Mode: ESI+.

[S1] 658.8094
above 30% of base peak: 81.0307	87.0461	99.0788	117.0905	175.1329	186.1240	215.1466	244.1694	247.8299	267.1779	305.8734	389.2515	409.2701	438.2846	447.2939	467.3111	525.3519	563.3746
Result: Fragments with one fitting formula: 117.0905 C6H13O2+. Observed at 605 s.

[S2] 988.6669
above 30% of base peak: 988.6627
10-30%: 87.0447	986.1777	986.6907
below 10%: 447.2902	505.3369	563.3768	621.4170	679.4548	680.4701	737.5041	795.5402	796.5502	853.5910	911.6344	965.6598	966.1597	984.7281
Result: Unassigned. Observed at 605 s.

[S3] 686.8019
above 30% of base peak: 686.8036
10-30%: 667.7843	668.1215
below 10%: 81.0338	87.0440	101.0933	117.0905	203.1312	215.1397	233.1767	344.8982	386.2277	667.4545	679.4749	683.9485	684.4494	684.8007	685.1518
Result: Fragments with one fitting formula: 117.0905 C6H13O2+, 87.0440 C4H7O2+, 81.0338 C5H5O+. Observed at 608 s.

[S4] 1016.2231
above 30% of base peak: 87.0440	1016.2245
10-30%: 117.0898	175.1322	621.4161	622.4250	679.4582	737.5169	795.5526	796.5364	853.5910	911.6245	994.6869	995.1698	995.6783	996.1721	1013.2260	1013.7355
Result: Fragments with one fitting formula: 87.0440 C4H7O2+. Observed at 615 s.

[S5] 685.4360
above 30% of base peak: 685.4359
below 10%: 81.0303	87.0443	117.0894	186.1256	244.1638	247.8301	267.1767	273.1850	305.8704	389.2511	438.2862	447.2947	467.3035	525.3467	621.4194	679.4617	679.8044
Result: Ion formula probably C42H63NaO4P+. Another ion of the same compound would help confirm this. Observed at 616 s.

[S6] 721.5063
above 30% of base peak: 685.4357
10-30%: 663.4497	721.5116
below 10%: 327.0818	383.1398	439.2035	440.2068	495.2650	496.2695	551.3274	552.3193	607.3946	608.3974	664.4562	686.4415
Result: Ion formula probably C44H70N2O4P+. Another ion of the same compound would help confirm this. Some main peaks are unassigned, so the spectrum may be mixed. Observed at 616 s.

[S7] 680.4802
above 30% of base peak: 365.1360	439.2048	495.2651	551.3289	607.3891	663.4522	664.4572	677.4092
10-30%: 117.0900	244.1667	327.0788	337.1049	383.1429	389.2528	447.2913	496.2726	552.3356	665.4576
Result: Likely Tris(2,4-di-tert-butylphenyl)phosphate, CC(C)(C)c1ccc(OP(=O)(Oc2ccc(C(C)(C)C)cc2C(C)(C)C)Oc2ccc(C(C)(C)C)cc2C(C)(C)C)c(C(C)(C)C)c1 (C42H63O4P, [M+NH4]+). Observed at 616 s.

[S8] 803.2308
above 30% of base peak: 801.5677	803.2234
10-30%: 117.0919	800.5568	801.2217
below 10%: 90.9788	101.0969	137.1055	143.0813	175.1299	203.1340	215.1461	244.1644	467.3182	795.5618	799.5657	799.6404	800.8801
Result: Fragments with one fitting formula: 143.0813 C6H11N2O2+. Observed at 620 s.

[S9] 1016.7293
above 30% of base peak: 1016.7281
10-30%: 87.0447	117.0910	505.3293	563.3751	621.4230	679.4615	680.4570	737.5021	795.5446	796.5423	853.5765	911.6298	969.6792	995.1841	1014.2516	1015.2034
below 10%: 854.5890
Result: Fragments with one fitting formula: 117.0910 C6H13O2+. Observed at 620 s.

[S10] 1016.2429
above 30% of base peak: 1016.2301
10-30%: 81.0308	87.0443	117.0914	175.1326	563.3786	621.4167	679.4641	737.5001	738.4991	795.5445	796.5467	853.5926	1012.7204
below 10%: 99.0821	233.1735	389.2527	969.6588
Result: Fragments with one fitting formula: 117.0914 C6H13O2+, 87.0443 C4H7O2+. Observed at 621 s.

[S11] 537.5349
above 30% of base peak: 282.2790 [C18H36NO+]	537.5348 [C34H69N2O2+ precursor]
10-30%: 281.2941 [C18H37N2+]	283.2834	299.3037
below 10%: 254.2452	300.3145	310.3252	337.1092
Result: [M+H]+ of C34H68N2O2; a weak lead is N-[2-(hexadecanoylamino)ethyl]hexadecanamide, CCCCCCCCCCCCCCCC(=O)NCCNC(=O)CCCCCCCCCCCCCCC or something close to it. A better scan would help confirm this. (p = 0.70). Observed at 627 s.
Possible structures for C34H68N2O2 [M+H]+ (probability): N-[2-(hexadecanoylamino)ethyl]hexadecanamide, CCCCCCCCCCCCCCCC(=O)NCCNC(=O)CCCCCCCCCCCCCCC (0.70); something else (0.30)

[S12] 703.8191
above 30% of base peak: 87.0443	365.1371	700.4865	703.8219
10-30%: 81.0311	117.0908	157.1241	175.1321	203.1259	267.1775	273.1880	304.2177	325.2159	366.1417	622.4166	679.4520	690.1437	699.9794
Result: Fragments with one fitting formula: 117.0908 C6H13O2+, 87.0443 C4H7O2+. Observed at 627 s.

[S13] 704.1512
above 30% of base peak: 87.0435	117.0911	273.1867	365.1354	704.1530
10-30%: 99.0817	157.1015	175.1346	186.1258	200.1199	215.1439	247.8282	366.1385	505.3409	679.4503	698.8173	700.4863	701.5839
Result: Fragments with one fitting formula: 157.1015 C12H13+, 117.0911 C6H13O2+, 87.0435 C4H7O2+. Observed at 628 s.

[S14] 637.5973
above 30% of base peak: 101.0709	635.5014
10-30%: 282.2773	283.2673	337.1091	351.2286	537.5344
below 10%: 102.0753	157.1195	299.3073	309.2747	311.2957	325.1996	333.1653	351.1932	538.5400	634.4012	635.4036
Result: Likely inorganic or metal-containing ion. A better scan would help confirm this. (p = 0.64). Observed at 629 s.

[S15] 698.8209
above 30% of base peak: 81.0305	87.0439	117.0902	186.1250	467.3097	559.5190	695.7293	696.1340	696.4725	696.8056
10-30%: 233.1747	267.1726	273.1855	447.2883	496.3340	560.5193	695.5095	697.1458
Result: Fragments with one fitting formula: 87.0439 C4H7O2+. Observed at 630 s.

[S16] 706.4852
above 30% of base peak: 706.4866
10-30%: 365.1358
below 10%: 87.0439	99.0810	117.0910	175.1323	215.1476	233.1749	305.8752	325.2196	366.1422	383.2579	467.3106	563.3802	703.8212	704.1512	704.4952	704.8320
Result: Fragments with one fitting formula: 117.0910 C6H13O2+, 87.0439 C4H7O2+. Observed at 631 s.

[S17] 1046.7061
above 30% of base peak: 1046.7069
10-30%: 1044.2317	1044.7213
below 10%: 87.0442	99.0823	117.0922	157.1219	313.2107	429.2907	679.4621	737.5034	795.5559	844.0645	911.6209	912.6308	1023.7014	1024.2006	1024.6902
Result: Fragments with one fitting formula: 157.1219 C9H17O2+, 87.0442 C4H7O2+. Observed at 631 s.

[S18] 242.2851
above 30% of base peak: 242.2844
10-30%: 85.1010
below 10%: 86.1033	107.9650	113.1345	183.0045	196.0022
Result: Ion formula probably C16H36N+. A better scan would help confirm this. Observed at 645 s.

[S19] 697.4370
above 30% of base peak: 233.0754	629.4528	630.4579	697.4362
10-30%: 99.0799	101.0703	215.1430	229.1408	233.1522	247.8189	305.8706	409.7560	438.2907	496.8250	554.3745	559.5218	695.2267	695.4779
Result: Fragments with one fitting formula: 101.0703 C4H9N2O+, 99.0799 C6H11O+. Observed at 647 s.

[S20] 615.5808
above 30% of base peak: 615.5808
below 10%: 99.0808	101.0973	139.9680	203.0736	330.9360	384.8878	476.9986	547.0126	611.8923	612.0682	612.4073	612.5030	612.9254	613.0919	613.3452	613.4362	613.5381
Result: Ion formula probably C38H76N2NaO2+. Another ion of the same compound would help confirm this. Observed at 651 s.

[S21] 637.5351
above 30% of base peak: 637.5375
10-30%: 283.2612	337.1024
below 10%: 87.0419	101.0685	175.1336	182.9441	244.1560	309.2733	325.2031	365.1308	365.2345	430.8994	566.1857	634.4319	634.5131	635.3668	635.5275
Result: Likely inorganic or metal-containing ion. A better scan would help confirm this. (p = 0.63). Observed at 653 s.

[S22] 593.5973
above 30% of base peak: 310.3109 [C20H40NO+]	593.5994 [C38H77N2O2+ precursor]
10-30%: 309.3265 [C20H41N2+]	311.3164	327.3356 [C20H43N2O+]
below 10%: 149.0608	183.7846	282.2804	310.2203	328.3379	339.3414	409.0914	527.2652	550.9918	590.3895	590.7357	591.3820	591.4941
Result: [M+H]+ of C38H76N2O2; a weak lead is CCCCCCCCCCCCCCCCCC(=O)NCCNC(=O)CCCCCCCCCCCCCCCCC or something close to it. A better scan would help confirm this. (p = 0.64). Observed at 653 s.
Possible structures for C38H76N2O2 [M+H]+ (probability): CCCCCCCCCCCCCCCCCC(=O)NCCNC(=O)CCCCCCCCCCCCCCCCC (0.64); CC(C)CCCCCCCCCCCCCCC(=O)NCCNC(=O)CCCCCCCCCCCCCCC(C)C (0.03); something else (0.33)

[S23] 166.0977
above 30% of base peak: 124.0874 [C6H10N3+ (loss of C2H2O)]	166.0969 [C8H12N3O+ precursor]
10-30%: 84.0457
below 10%: 107.0674	119.1311	124.0424	125.0701 [C6H9N2O+ (loss of C2H3N)]	148.0902	164.0804
Result: Ion C8H12N3O+, likely [M+H]+ of C8H11N3O; structure open. A better scan would help confirm this. (p = 0.82). Observed at 660 s.
Possible structures for C8H11N3O [M+H]+ (probability): CC(=O)Nc1cnc(C)nc1C (in silico) (0.06); N-(2,5-dimethylpyrimidin-4-yl)acetamide, CC(=O)Nc1nc(C)ncc1C (in silico) (0.05); N-(4,6-dimethylpyrimidin-2-yl)acetamide, CC(=O)Nc1nc(C)cc(C)n1 (0.05); 1-(4,6-dimethyl-1,3,5-triazin-2-yl)propan-2-one, CC(=O)Cc1nc(C)nc(C)n1 (0.05); something else (0.79)

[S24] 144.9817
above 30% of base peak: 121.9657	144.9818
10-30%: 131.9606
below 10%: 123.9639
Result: Likely inorganic or metal-containing ion. (p = 0.80). Observed at 662 s.

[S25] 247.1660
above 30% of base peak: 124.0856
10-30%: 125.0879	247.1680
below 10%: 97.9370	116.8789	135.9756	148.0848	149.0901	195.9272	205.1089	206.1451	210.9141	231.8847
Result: Ion formula C12H19N6+; adduct and structure open. A better scan would help confirm this. Observed at 664 s.

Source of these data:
Organism: Homo sapiens
MS platform: maXis
Study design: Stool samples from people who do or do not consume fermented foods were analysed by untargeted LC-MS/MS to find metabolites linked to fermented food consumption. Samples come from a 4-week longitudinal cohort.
Material: feces
Study: Danone fermentation study
